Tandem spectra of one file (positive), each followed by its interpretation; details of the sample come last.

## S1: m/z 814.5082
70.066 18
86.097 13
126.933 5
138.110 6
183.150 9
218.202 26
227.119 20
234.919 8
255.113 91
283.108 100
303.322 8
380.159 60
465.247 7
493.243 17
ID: Small ions: 86.097 C5H12N+, 70.066 C4H8N+. Commonly read as 70.066 (proline immonium), though other structures fit. RT 3.6 min.

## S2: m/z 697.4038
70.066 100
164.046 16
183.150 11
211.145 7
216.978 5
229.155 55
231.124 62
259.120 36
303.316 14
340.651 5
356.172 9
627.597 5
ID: Best ion formula, uncertain: C35H53N8O7+. RT 3.6 min.
Annotated peaks: m/z 70.066 C4H8N+; m/z 164.046 C7H6N3O2+; m/z 183.150 C10H19N2O+; m/z 211.145 C11H19N2O2+; m/z 229.155 C11H21N2O3+; m/z 259.120 C13H15N4O2+

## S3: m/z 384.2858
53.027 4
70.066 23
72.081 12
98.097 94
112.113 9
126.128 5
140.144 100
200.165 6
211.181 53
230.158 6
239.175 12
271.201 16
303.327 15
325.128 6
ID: Ion C20H38N3O4+, likely [M+H]+ of C20H37N3O4; structure open. Class: Carboxylic acids and derivatives. RT 3.6 min.
Annotated peaks: m/z 70.066 C4H8N+; m/z 72.081 C4H10N+; m/z 98.097 C6H12N+; m/z 112.113 C7H14N+; m/z 126.128 C8H16N+; m/z 140.144 C9H18N+; m/z 200.165 C11H22NO2+ (C9H16N2O2 lost); m/z 211.181 C12H23N2O+ (C8H15NO3 lost); m/z 239.175 C13H23N2O2+ (C7H15NO2 lost)

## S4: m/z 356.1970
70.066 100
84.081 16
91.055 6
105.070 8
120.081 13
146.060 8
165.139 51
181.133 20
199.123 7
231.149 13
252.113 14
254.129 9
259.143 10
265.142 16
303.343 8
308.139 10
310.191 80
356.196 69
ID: Ion C20H26N3O3+, likely [M+H]+ of C20H25N3O3; structure open. RT 3.6 min.
Annotated peaks: m/z 70.066 C4H8N+; m/z 84.081 C5H10N+; m/z 91.055 C7H7+; m/z 105.070 C8H9+; m/z 120.081 C8H10N+; m/z 146.060 C9H8NO+; m/z 165.139 C10H17N2+ (C10H9NO3 lost); m/z 181.133 C10H17N2O+ (C10H9NO2 lost); m/z 199.123 C13H15N2+ (C7H11NO3 lost); m/z 231.149 C14H19N2O+ (C6H7NO2 lost); m/z 252.113 C15H14N3O+ (C5H12O2 lost); m/z 254.129 C15H16N3O+ (C5H10O2 lost); m/z 310.191 C19H24N3O+ (CH2O2 lost); m/z 356.196 precursor

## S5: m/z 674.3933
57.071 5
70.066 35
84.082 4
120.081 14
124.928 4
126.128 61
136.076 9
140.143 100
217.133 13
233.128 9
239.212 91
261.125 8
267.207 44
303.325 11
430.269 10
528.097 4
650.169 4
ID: Small ions: 140.143 C9H18N+, 136.076 C8H10NO+, 126.128 C8H16N+, 120.081 C8H10N+, 70.066 C4H8N+. Commonly read as 70.066 (proline immonium), though other structures fit. RT 3.7 min.

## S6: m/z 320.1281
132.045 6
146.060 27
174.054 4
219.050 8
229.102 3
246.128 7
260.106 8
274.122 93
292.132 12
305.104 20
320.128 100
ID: Ion C20H18NO3+, likely [M+H]+ of C20H17NO3; structure open. RT 3.7 min.
Annotated peaks: m/z 132.045 C8H6NO+ (C12H12O2 lost); m/z 146.060 C9H8NO+ (C11H10O2 lost); m/z 246.128 C18H16N+ (C2H2O3 lost); m/z 274.122 C19H16NO+ (CH2O2 lost); m/z 320.128 precursor

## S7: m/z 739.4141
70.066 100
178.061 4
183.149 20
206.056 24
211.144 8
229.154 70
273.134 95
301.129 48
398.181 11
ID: Ion C37H55N8O8+, likely [M+H]+ of C37H54N8O8; structure open. RT 3.7 min.
Annotated peaks: m/z 70.066 C4H8N+; m/z 183.149 C10H19N2O+; m/z 206.056 C9H8N3O3+; m/z 211.144 C11H19N2O2+; m/z 229.154 C11H21N2O3+

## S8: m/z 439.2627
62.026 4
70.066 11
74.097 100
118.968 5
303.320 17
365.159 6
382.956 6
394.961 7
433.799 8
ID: Small ions: 74.097 C4H12N+, 70.066 C4H8N+. Tentative formulas, best first: C23H39N2O4S+ 0.29. RT 3.8 min.

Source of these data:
Organism or sample type: Staphylococcus
Mass spectrometer: Q Exactive HF
Preparation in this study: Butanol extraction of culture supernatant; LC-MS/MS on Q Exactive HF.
This injection: medium: TSB
Title: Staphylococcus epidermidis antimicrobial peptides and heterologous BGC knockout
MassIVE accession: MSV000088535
